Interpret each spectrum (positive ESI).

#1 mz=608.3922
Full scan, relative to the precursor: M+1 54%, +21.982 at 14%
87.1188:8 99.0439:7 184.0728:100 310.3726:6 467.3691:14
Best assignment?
Ion formula probably C30H59NO9P+. Estimated probability 0.70. tR 4.0 min. CE 30.
Peak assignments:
m/z 99.0439 C5H7O2+
m/z 184.0728 C5H15NO4P+

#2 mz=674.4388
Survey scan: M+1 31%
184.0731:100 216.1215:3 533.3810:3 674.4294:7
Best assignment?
A weak lead: PS O-29:3, C35H64NO9P, [M+H]+. Estimated probability 0.65. tR 4.0 min. CE 30.
Peak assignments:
m/z 184.0731 C5H15NO4P+

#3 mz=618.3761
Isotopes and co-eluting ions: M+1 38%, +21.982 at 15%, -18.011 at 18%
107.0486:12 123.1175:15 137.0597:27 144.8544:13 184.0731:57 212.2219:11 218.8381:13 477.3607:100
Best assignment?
Ion formula probably C31H57NO9P+. This scan alone may not settle the call. tR 4.0 min. CE 30.

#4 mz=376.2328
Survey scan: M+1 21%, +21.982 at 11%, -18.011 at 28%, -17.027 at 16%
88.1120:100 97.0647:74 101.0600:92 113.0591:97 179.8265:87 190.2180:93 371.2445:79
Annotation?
Ion formula probably C18H34NO7+. Estimated probability 0.52. tR 4.0 min. CE 30.
Peak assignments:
m/z 88.1120 C5H14N+
m/z 97.0647 C6H9O+
m/z 101.0600 C5H9O2+
m/z 113.0591 C6H9O2+

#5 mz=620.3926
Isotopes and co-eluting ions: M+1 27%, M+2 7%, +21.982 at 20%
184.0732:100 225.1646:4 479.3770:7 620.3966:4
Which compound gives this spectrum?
Ion formula probably C31H59NO9P+. Estimated probability 0.82. tR 4.0 min. CE 30.
Peak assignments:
m/z 184.0732 C5H15NO4P+
m/z 620.3966 C31H59NO9P+ precursor

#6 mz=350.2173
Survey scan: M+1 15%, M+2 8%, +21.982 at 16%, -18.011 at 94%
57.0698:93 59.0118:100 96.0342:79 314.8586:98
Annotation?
Ion formula probably C16H32NO7+. This scan alone may not settle the call. Estimated probability 0.88. tR 4.0 min. CE 30.
Peak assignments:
m/z 57.0698 C4H9+
m/z 59.0118 C2H3O2+

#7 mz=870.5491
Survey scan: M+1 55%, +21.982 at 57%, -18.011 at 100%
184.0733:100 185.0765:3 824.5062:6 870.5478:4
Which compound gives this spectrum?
Ion formula probably C46H81NO12P+. Estimated probability 0.82. tR 4.0 min. CE 30.
Possible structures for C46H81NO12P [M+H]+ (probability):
0.06 CCCCCC(O)C=CC1C(=O)CC(O)C1CCCCCCC(=O)OCC(COP(=O)(O)OCC[N+](C)(C)C)OC(=O)CCCCCCCCc1oc(CCC)c(C)c1C
0.06 CCCCCC(O)C=CC1C(=O)CC(O)C1CCCCCCC(=O)OC(COC(=O)CCCCCCCCc1oc(CCC)c(C)c1C)COP(=O)(O)OCC[N+](C)(C)C
0.88 not listed
Peak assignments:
m/z 184.0733 C5H15NO4P+
m/z 824.5062 C44H75NO11P+ (loss of C2H6O)
m/z 870.5478 C46H81NO12P+ precursor

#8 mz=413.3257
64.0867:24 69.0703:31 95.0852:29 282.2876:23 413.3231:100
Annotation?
Ion formula probably C24H45O5+. Estimated probability 0.71. The spectrum may be mixed. tR 4.0 min. CE 30.
Possible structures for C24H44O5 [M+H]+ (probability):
0.28 Rickiol D, CC(O)CC(O)CC1CCCCCCCCCCCCCCC(O)C=CC(=O)O1
0.06 CCCCCCCCCCCCCCCCC1(OC)C=CC(CC(=O)OC)OO1
0.66 not listed
Peak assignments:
m/z 69.0703 C5H9+
m/z 95.0852 C7H11+
m/z 413.3231 C24H45O5+ precursor

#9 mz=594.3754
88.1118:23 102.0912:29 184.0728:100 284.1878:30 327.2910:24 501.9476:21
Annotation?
A weak lead: PS O-23:1, C29H56NO9P, [M+H]+. This scan alone may not settle the call. Estimated probability 0.66. The spectrum may be mixed. tR 4.0 min. CE 30.
Peak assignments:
m/z 88.1118 C5H14N+
m/z 102.0912 C5H12NO+
m/z 184.0728 C5H15NO4P+

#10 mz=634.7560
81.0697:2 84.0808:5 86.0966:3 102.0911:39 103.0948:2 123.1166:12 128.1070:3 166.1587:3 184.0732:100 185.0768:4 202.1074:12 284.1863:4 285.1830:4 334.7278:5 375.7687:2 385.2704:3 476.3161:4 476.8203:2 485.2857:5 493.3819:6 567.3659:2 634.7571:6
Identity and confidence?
Fragments with one fitting formula: 123.1166 C9H15+, 102.0911 C5H12NO+. The spectrum may be mixed. tR 4.0 min. CE 30.

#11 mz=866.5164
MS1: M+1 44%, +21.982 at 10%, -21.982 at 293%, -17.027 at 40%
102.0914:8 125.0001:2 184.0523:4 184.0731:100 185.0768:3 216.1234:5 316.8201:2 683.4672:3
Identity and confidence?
Ion formula probably C46H77NO12P+. Estimated probability 0.62. tR 4.0 min. CE 30.
Possible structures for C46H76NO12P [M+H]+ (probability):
0.22 CCC=CCC(O)C=CC=CC=CC=CC(O)C(O)CCCC(=O)OCC(COP(=O)([O-])OCC[N+](C)(C)C)OC(=O)CCCCCCCCc1oc(CCC)c(C)c1C
0.20 CCC=CCC(O)C=CC=CC=CC=CC(O)C(O)CCCC(=O)OC(COC(=O)CCCCCCCCc1oc(CCC)c(C)c1C)COP(=O)([O-])OCC[N+](C)(C)C
0.58 not listed
Peak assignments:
m/z 102.0914 C5H12NO+
m/z 184.0731 C5H15NO4P+
m/z 216.1234 C10H18NO4+

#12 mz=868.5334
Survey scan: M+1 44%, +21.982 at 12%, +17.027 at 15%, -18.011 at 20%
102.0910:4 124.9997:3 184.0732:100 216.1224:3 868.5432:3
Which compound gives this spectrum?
Ion formula probably C46H79NO12P+. Estimated probability 0.69. tR 4.0 min. CE 30.
Peak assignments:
m/z 102.0910 C5H12NO+
m/z 184.0732 C5H15NO4P+

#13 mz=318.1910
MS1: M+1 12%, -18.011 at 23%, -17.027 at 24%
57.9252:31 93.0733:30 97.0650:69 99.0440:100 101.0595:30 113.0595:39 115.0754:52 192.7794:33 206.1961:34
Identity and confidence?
Ion formula probably C15H28NO6+. Estimated probability 0.87. tR 4.0 min. CE 30.
Peak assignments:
m/z 97.0650 C6H9O+
m/z 99.0440 C5H7O2+
m/z 101.0595 C5H9O2+
m/z 113.0595 C6H9O2+
m/z 115.0754 C6H11O2+

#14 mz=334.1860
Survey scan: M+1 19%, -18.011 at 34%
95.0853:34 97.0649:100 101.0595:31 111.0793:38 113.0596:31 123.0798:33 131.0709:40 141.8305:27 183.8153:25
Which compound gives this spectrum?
C15H28NO7+; most likely C15H24O7 as [M+NH4]+. No structure assigned. Estimated probability 0.76. tR 4.0 min. CE 30.
Peak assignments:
m/z 95.0853 C7H11+
m/z 97.0649 C6H9O+
m/z 101.0595 C5H9O2+
m/z 111.0793 C7H11O+
m/z 113.0596 C6H9O2+
m/z 123.0798 C8H11O+
m/z 131.0709 C6H11O3+

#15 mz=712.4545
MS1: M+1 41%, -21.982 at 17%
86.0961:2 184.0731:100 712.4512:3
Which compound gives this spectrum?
Ion formula probably C38H67NO9P+. Estimated probability 0.58. tR 4.0 min. CE 30.
Peak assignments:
m/z 184.0731 C5H15NO4P+
m/z 712.4512 C38H67NO9P+ precursor

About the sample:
Organism or sample type: Caenorhabditis elegans
Mass spectrometer: Thermo Orbitrap ID-X Tribrid
Run details: method: positive mode lipidomics, C18; material: whole worms (day 1 adults); time: day 1 adult; medium: NGM plates with OP50, 51 mM NaCl; genotype: wild type; chromatography: Reversed phase; Thermo Accucore Vanquish C18+ UHPLC (100 x 2.1mm, 1.5um)
Data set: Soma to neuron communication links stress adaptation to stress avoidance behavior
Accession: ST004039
